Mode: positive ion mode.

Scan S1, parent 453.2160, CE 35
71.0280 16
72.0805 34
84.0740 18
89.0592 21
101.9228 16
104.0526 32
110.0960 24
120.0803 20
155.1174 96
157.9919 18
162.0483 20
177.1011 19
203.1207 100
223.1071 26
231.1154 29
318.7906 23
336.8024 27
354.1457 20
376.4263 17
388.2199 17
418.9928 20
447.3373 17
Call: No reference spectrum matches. No confident formula. The spectrum may be mixed. RT 7.4 min.

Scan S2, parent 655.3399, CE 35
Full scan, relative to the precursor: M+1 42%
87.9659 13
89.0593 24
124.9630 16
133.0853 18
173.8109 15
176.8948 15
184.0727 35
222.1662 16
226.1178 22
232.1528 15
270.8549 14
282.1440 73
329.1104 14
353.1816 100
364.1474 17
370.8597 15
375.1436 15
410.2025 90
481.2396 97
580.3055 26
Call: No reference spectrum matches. No confident formula. RT 7.2 min.

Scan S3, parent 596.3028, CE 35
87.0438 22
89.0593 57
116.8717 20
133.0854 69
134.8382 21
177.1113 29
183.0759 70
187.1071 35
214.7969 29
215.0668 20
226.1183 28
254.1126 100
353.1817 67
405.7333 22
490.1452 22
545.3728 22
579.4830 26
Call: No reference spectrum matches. No confident formula. The spectrum may be mixed. RT 7.2 min.

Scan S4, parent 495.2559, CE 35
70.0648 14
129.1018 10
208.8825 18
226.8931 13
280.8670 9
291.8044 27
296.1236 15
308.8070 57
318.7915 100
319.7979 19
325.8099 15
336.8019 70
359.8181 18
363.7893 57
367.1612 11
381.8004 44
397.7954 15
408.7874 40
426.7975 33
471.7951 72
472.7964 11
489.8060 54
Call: Best ion formula, uncertain: C22H35N6O7+. This spectrum alone may not be enough to confirm it. Much of the strong signal is not assigned to this ion. The spectrum may be mixed. RT 7.0 min.

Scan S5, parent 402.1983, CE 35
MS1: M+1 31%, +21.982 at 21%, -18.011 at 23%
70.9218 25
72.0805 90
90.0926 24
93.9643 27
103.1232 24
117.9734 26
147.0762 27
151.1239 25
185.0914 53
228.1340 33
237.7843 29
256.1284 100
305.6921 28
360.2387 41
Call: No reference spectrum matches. No confident formula. RT 7.0 min.

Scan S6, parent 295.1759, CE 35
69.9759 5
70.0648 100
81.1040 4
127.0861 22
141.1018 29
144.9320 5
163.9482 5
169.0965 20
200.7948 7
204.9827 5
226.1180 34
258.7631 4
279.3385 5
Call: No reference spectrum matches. No confident formula. The spectrum may be mixed. RT 7.4 min.

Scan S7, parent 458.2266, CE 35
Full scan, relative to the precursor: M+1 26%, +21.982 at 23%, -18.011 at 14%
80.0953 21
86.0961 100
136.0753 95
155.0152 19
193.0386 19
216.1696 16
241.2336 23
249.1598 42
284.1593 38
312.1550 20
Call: Ion C24H32N3O6+, likely [M+H]+ of C24H31N3O6; structure open. Class: Polypeptides. This scan alone may not settle the call. Estimated probability 0.89. RT 7.6 min.
Possible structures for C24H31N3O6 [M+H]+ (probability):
  Tyr-Leu-Tyr, CC(C)CC(NC(=O)C(N)Cc1ccc(O)cc1)C(=O)NC(Cc1ccc(O)cc1)C(=O)O, p=0.30
  something else, p=0.70
Peaks:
  86.0961 C5H12N+
  136.0753 C8H10NO+
  216.1696 C10H22N3O2+
  249.1598 C14H21N2O2+
  284.1593 C13H22N3O4+
  312.1550 C14H22N3O5+

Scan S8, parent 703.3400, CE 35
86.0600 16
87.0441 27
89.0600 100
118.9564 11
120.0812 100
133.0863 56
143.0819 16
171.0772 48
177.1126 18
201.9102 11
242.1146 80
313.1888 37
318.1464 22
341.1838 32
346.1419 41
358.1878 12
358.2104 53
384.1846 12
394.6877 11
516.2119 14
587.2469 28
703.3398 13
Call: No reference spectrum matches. No confident formula. The spectrum may be mixed. RT 7.6 min.

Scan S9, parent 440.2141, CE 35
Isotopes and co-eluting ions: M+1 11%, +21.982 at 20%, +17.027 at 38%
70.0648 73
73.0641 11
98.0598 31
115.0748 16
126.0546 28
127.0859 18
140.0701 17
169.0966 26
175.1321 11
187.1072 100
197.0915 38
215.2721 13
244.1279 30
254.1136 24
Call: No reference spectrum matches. No confident formula. RT 7.1 min.

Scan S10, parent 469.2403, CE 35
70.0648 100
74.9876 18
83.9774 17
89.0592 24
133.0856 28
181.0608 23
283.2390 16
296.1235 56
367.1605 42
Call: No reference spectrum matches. No confident formula. The spectrum may be mixed. RT 6.9 min.

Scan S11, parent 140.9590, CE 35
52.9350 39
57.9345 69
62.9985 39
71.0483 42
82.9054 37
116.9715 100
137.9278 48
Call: Reads as inorganic or metal-containing ion. Estimated probability 0.65. RT 7.0 min.

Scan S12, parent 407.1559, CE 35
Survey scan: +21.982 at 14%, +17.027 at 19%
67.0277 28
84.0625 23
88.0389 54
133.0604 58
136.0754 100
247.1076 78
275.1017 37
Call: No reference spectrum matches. No confident formula. RT 8.0 min.

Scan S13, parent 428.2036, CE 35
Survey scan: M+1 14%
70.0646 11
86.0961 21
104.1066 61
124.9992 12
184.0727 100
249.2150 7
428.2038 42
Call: Probably LPC 9:1;O2, C17H34NO9P, as [M+H]+. Estimated probability 0.77. RT 8.1 min.
Peaks:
  70.0646 C4H8N+
  86.0961 C5H12N+
  104.1066 C5H14NO+
  124.9992 C2H6O4P+
  184.0727 C5H15NO4P+
  428.2038 C17H35NO9P+ precursor

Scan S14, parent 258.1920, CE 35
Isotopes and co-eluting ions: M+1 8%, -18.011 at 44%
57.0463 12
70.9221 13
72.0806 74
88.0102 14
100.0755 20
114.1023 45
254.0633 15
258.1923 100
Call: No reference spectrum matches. No confident formula. RT 6.9 min.

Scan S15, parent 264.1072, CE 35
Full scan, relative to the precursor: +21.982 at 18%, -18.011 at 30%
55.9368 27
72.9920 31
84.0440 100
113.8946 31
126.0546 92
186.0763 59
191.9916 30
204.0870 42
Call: Best ion formula, uncertain: C10H18NO7+. Estimated probability 0.73. RT 7.6 min.
Possible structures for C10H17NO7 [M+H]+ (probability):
  CC(=O)NC1C(O)OC(COC(C)=O)C(O)C1O, p=0.26
  CC(=O)NC1C(O)OC(CO)C(OC(C)=O)C1O, p=0.15
  CC(=O)NC1C(OCC=O)OC(CO)C(O)C1O, p=0.04
  something else, p=0.55
Peaks:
  72.9920 C2HO3+
  84.0440 C4H6NO+
  126.0546 C6H8NO2+
  186.0763 C8H12NO4+ (loss of C2H6O3)

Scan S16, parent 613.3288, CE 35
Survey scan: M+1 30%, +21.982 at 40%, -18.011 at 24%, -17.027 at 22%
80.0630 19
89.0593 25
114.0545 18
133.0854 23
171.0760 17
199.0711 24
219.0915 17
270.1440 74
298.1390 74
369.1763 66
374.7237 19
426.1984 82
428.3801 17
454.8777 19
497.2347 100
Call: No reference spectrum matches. No confident formula. RT 6.9 min.

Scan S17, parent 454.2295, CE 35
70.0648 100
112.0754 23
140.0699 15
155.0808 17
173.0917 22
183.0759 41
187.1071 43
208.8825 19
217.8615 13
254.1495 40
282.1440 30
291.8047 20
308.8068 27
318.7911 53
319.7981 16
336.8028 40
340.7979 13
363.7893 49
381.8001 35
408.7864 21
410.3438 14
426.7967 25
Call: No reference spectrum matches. No confident formula. The spectrum may be mixed. RT 7.0 min.

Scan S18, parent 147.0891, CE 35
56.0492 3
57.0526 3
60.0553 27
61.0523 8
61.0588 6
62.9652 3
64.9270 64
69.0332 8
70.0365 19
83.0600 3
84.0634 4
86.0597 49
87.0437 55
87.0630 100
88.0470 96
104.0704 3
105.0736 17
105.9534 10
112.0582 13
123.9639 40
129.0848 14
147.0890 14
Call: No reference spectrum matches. No confident formula. The spectrum may be mixed. RT 7.5 min.

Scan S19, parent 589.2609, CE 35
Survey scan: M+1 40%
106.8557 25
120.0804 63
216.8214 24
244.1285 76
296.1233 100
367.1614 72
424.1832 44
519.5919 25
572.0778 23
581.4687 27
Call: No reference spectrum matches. No confident formula. RT 8.1 min.

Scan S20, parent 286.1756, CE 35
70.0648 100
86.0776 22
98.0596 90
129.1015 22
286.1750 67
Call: Ion C13H24N3O4+, likely [M+H]+ of C13H23N3O4; structure open. Class: Carboxylic acids and derivatives. Estimated probability 0.71. RT 7.0 min.
Possible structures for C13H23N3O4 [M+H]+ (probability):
  CNCCCCC(NC(=O)C1CCCN1C=O)C(=O)O (in silico), p=0.11
  something else, p=0.89
Peaks:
  70.0648 C4H8N+
  98.0596 C5H8NO+
  129.1015 C6H13N2O+
  286.1750 C13H24N3O4+ precursor

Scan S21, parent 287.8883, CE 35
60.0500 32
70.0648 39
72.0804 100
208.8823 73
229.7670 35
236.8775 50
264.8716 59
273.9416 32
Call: Reads as inorganic or metal-containing ion. Estimated probability 0.65. RT 7.1 min.

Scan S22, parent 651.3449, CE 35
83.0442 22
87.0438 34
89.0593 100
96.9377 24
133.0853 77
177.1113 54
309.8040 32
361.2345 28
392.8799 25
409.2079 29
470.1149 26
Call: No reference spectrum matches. No confident formula. The spectrum may be mixed. RT 7.5 min.

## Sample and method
Sample origin: Homo sapiens
Instrument: Obitrap ID-X Tribrid
Clinical group: deceased body donor
Decomposition stage: Skeletonised
Material: tibial bone
Time: 790 days post-mortem
Method: HILIC, positive ESI, metabolomics
Dataset: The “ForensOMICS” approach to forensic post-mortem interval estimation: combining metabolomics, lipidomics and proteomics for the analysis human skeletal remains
